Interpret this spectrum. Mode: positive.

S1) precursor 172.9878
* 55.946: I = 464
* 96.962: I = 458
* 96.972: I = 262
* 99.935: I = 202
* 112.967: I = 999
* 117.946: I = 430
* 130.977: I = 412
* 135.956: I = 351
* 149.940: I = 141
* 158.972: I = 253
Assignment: Reads as inorganic or metal-containing ion. RT 1.6 min.

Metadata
MS platform: Q Exactive
Sample: run type: blank
Project: BAAT knockout mouse metabolome
Keywords: Mouse, bile acid, BAAT
MassIVE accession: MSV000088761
